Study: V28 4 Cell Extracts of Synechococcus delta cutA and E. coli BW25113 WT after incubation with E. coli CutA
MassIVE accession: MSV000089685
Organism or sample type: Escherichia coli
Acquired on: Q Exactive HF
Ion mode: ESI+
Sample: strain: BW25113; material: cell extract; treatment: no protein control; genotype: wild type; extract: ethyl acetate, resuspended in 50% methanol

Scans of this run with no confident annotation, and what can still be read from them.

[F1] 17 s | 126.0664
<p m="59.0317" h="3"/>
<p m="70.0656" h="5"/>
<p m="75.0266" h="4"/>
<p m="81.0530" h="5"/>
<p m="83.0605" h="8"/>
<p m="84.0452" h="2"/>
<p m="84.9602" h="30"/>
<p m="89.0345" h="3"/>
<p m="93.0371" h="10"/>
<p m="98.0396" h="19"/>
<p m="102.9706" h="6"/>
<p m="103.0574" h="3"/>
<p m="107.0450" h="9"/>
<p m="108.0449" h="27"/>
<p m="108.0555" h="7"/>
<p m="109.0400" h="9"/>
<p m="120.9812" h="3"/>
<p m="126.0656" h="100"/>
Ion formula probably C5H8N3O+.

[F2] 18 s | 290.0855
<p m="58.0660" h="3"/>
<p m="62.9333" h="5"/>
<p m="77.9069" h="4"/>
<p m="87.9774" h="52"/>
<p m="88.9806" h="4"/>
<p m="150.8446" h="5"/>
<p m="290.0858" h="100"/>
Ion formula probably C10H13N5NaO4+. This ion alone may not settle the call. (p = 0.74).
Fragment ions: 290.0858: C10H13N5NaO4+ (precursor); 58.0660: C3H8N+

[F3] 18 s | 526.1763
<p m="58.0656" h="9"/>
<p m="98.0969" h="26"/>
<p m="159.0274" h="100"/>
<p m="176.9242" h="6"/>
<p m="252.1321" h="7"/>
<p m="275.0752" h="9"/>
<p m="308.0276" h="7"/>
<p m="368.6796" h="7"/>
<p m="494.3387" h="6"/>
By mass alone: 98.0969 C6H12N+, 58.0656 C3H8N+.

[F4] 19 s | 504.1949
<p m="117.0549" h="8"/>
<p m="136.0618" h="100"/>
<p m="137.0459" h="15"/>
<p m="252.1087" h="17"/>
By mass alone: 137.0459 C5H5N4O+, 136.0618 C5H6N5+, 117.0549 C5H9O3+.

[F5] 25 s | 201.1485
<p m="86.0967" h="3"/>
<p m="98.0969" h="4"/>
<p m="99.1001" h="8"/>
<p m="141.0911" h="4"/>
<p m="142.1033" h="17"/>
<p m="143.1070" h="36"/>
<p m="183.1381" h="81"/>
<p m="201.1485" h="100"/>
Ion formula probably C11H21O3+. (p = 0.82).
Fragment ions: 201.1485: C11H21O3+ (precursor); 183.1381: C11H19O2+ (H2O lost); 143.1070: C8H15O2+ (C3H6O lost); 141.0911: C8H13O2+ (C3H8O lost)

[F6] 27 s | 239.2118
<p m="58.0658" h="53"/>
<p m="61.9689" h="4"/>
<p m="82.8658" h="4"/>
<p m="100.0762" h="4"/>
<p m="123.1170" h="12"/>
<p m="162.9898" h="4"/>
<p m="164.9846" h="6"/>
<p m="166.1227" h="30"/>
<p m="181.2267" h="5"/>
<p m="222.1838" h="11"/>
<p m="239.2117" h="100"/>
C14H27N2O+; most likely C14H26N2O as [M+H]+. No structure assigned. (p = 0.80).
Fragment ions: 239.2117: C14H27N2O+ (precursor); 166.1227: C10H16NO+ (C4H11N lost); 123.1170: C9H15+; 100.0762: C5H10NO+; 58.0658: C3H8N+
Structure candidates for C14H26N2O [M+H]+, most likely first: 1-(2,2,6,6-tetramethylpiperidin-4-yl)piperidin-2-one, CC1(C)CC(N2CCCCC2=O)CC(C)(C)N1 42%; 3-methyl-N-(2,2,6,6-tetramethylpiperidin-4-yl)but-2-enamide, CC(C)=CC(=O)NC1CC(C)(C)NC(C)(C)C1 11%; 2-methyl-N-(2,2,6,6-tetramethylpiperidin-4-yl)but-2-enamide, CC=C(C)C(=O)NC1CC(C)(C)NC(C)(C)C1 4%; N-(2,2,6,6-tetramethylpiperidin-4-yl)cyclobutanecarboxamide, CC1(C)CC(NC(=O)C2CCC2)CC(C)(C)N1 3%; other 40%

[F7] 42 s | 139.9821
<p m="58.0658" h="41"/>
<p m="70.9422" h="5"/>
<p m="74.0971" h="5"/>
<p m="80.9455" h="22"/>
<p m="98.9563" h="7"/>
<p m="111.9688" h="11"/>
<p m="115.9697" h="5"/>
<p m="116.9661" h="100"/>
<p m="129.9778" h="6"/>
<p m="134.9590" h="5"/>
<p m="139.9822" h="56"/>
Likely inorganic or metal-containing ion. (p = 0.80)

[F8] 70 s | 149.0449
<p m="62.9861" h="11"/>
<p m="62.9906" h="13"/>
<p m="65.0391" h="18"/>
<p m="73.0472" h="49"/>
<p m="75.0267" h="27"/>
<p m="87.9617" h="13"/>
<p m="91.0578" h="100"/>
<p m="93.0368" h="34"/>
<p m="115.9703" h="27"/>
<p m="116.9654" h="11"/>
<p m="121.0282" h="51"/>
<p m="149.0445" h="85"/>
No annotation.
